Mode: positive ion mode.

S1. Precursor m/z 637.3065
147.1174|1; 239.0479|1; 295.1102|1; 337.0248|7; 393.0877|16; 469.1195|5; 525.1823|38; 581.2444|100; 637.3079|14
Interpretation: Tentative composition C33H51O8P2+. This ion alone may not settle the call. Retention 472 s.
Peak assignments: m/z 637.3079 C33H51O8P2+ (precursor); m/z 581.2444 C29H43O8P2+ loss of C4H8; m/z 525.1823 C25H35O8P2+; m/z 469.1195 C21H27O8P2+; m/z 393.0877 C15H23O8P2+; m/z 337.0248 C11H15O8P2+

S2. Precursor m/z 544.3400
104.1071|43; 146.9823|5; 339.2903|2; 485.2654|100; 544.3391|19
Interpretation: Probably LPC 18:1, C26H52NO7P, as [M+Na]+. This ion alone may not settle the call. Retention 465 s.
Peak assignments: m/z 544.3391 C26H52NNaO7P+ (precursor); m/z 485.2654 C23H43NaO7P+ loss of C3H9N; m/z 146.9823 C2H5NaO4P+; m/z 104.1071 C5H14NO+

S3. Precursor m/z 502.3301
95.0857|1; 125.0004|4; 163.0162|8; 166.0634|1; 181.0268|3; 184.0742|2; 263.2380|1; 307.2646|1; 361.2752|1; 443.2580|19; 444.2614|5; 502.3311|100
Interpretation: Probably LPC O-18:4, C26H48NO6P, as [M+H]+. Retention 412 s.
Peak assignments: m/z 502.3311 C26H49NO6P+ (precursor); m/z 443.2580 C23H40O6P+ loss of C3H9N; m/z 361.2752 C23H37O3+; m/z 184.0742 C5H15NO4P+; m/z 181.0268 C5H10O5P+; m/z 163.0162 C5H8O4P+; m/z 125.0004 C2H6O4P+; m/z 95.0857 C7H11+

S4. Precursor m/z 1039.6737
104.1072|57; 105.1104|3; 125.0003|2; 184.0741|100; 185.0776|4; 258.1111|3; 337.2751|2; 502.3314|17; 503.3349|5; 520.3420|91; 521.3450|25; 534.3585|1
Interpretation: Tentative composition C52H101N2O14P2+. Class: Glycerophospholipids. Retention 410 s.
Peak assignments: m/z 184.0741 C5H15NO4P+; m/z 104.1072 C5H14NO+

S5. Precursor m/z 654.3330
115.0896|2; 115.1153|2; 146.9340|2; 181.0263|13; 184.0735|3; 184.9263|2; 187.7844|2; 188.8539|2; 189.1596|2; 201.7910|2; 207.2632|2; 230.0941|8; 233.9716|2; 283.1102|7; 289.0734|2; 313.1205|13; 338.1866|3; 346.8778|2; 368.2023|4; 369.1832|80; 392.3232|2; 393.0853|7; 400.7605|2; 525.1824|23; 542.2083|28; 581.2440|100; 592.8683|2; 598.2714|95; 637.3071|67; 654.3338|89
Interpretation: Tentative composition C33H54NO8P2+. This scan alone may not settle the call. Retention 473 s.
Peak assignments: m/z 654.3338 C33H54NO8P2+ (precursor); m/z 637.3071 C33H51O8P2+ loss of NH3; m/z 598.2714 C29H46NO8P2+ loss of C4H8; m/z 581.2440 C29H43O8P2+ loss of C4H11N; m/z 542.2083 C25H38NO8P2+; m/z 525.1824 C25H35O8P2+; m/z 369.1832 C19H30O5P+; m/z 313.1205 C15H22O5P+; m/z 283.1102 C14H20O4P+; m/z 230.0941 C10H17NO3P+; m/z 181.0263 C5H10O5P+

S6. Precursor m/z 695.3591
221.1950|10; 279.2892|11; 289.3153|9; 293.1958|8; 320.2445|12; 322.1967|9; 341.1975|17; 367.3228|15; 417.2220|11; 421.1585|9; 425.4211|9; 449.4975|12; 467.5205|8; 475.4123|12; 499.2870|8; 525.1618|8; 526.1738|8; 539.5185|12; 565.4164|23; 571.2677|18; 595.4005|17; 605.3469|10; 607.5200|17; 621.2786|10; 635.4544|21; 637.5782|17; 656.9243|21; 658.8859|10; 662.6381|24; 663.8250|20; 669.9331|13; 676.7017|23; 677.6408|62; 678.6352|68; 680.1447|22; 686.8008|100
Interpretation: Tentative composition C35H57N2O8P2+. This ion alone may not settle the call. Retention 481 s.

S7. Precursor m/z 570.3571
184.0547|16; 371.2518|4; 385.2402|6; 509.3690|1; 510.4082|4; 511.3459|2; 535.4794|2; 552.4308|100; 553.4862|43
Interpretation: Composition C30H53NO7P+; not identified further. This scan alone may not settle the call. Much of the strong signal is not assigned to this ion. Retention 441 s.

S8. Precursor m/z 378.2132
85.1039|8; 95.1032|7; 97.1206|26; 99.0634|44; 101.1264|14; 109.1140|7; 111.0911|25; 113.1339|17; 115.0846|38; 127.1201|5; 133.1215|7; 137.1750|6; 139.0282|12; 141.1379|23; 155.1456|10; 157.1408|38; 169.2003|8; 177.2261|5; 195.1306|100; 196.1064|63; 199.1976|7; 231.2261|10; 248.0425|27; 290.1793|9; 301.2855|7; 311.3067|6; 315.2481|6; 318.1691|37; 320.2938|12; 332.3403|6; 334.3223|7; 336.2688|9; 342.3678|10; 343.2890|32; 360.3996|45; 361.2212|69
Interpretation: Tentative composition C17H32NO8+. This scan alone may not settle the call. Much of the strong signal is not assigned to this ion. Retention 489 s.

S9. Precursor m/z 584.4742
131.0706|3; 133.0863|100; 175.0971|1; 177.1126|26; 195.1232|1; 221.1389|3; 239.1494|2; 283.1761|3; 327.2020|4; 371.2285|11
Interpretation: Tentative composition C30H66NO9+. Class: Organooxygen compounds. Retention 492 s.
Peak assignments: m/z 371.2285 C16H35O9+; m/z 327.2020 C14H31O8+; m/z 177.1126 C8H17O4+; m/z 133.0863 C6H13O3+
Ranked candidates for C30H62O9 [M+NH4]+: CCCCCCCCCCCCCCOCCOCCOCCOCCOCCOCCOCCOCCO 47%; not listed 53%

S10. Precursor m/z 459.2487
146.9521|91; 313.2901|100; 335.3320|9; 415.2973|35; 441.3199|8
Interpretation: Tentative composition C21H41NaO7P+. This scan alone may not settle the call. Retention 455 s.

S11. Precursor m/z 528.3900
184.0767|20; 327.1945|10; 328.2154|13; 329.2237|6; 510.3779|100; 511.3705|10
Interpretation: Tentative composition C29H54NO7+. Retention 463 s.
Peak assignments: m/z 510.3779 C29H52NO6+ loss of H2O; m/z 184.0767 C12H10NO+

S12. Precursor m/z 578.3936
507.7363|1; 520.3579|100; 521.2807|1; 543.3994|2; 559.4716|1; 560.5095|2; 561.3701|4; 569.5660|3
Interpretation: Ranked ion formulas (unconfirmed): C35H52N3O4+, score 0.12. Retention 414 s.

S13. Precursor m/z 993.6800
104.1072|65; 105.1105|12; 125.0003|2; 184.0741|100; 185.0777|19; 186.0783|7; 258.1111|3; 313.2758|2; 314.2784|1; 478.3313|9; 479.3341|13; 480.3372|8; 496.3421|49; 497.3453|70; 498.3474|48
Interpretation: Composition C48H101N2O14P2+; not identified further. What was isolated is the M+2 isotope of that ion. Retention 452 s.

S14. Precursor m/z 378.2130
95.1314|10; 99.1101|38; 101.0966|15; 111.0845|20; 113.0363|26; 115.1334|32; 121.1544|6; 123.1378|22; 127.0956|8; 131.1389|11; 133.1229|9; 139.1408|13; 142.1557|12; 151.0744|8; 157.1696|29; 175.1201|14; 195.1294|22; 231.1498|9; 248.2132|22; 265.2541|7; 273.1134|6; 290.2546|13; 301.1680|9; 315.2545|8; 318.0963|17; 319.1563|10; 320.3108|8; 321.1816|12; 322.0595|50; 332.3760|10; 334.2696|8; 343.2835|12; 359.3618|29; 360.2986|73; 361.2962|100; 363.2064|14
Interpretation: Fragments with one fitting formula: 157.1696 C9H21N2+, 133.1229 C7H17O2+, 101.0966 C6H13O+. Retention 447 s.

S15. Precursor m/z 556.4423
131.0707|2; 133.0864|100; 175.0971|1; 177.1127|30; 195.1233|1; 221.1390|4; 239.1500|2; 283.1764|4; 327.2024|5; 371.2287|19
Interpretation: Tentatively Octaethylene glycol monododecyl ether, CCCCCCCCCCCCOCCOCCOCCOCCOCCOCCOCCOCCO or a related isomer (C28H58O9, [M+NH4]+). Class: Organooxygen compounds. Retention 418 s.
Peak assignments: m/z 371.2287 C16H35O9+; m/z 327.2024 C14H31O8+; m/z 177.1127 C8H17O4+; m/z 133.0864 C6H13O3+
Ranked candidates for C28H58O9 [M+NH4]+: Octaethylene glycol monododecyl ether, CCCCCCCCCCCCOCCOCCOCCOCCOCCOCCOCCOCCO 68%; not listed 32%

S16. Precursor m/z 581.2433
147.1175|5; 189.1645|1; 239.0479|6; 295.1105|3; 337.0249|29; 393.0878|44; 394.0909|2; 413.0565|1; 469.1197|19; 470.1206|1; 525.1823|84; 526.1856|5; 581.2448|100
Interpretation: Mass differences fit C4H8 to 525.1823. Fragments with one fitting formula: 147.1175 C11H15+. Retention 475 s.

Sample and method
Organism: Homo sapiens
Mass spectrometer: LTQ Velos ETD
Method: LC-MS/MS lipidomics, positive mode
Material: blood plasma
Data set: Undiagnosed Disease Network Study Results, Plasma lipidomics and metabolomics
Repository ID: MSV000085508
